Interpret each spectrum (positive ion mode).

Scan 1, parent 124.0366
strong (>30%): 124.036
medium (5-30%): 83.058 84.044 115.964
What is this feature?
Tentative composition C4H7NNaO2+. This scan alone may not settle the call. Elutes at 471 s.

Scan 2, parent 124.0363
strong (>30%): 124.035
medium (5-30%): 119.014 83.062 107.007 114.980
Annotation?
Tentative composition C4H7NNaO2+. This scan alone may not settle the call. Elutes at 473 s.

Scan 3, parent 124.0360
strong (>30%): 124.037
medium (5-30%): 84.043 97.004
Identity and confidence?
Tentative composition C4H7NNaO2+. This scan alone may not settle the call. Estimated probability 0.74. Elutes at 477 s.

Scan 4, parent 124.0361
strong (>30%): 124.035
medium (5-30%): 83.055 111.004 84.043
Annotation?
Tentative composition C4H7NNaO2+. This scan alone may not settle the call. Elutes at 480 s.

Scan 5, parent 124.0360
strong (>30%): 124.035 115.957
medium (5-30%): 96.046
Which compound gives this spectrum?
Tentative composition C4H7NNaO2+. This scan alone may not settle the call. Elutes at 482 s.

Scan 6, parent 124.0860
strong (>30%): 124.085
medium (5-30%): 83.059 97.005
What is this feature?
Tentative composition C6H10N3+. This scan alone may not settle the call. Elutes at 483 s.

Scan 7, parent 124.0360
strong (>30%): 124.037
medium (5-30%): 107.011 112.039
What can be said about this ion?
Tentative composition C4H7NNaO2+. This scan alone may not settle the call. Estimated probability 0.66. Elutes at 484 s.
Peak formulas, by exact mass: 107.011 = C4H4NaO2+ loss of NH3; 124.037 = precursor

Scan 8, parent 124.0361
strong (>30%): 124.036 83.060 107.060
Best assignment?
Tentative composition C4H7NNaO2+. This scan alone may not settle the call. Elutes at 486 s.

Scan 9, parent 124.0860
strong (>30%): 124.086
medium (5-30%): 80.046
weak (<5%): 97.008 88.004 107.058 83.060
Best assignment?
Tentative composition C6H10N3+. This scan alone may not settle the call. Elutes at 493 s.

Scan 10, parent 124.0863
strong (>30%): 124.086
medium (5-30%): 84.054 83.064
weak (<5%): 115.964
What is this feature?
Ion formula C6H10N3+; adduct and structure open. This scan alone may not settle the call. Elutes at 508 s.

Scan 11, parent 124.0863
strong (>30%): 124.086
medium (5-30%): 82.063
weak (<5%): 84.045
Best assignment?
Tentative composition C6H10N3+. This scan alone may not settle the call. Elutes at 521 s.

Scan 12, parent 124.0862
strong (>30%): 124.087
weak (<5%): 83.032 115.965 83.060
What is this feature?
Ion formula C6H10N3+; adduct and structure open. This scan alone may not settle the call. Elutes at 522 s.

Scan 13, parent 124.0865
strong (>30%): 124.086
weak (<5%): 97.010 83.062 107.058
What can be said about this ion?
Tentative composition C6H10N3+. Elutes at 530 s.

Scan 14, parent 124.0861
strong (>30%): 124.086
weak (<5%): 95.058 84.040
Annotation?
Ion formula C6H10N3+; adduct and structure open. This scan alone may not settle the call. Elutes at 530 s.

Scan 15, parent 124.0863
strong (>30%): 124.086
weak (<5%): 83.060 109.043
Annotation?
Ion formula C6H10N3+; adduct and structure open. This scan alone may not settle the call. Estimated probability 0.96. Elutes at 548 s.
Peak formulas, by exact mass: 83.060 = C4H7N2+ loss of C2H3N; 124.086 = precursor
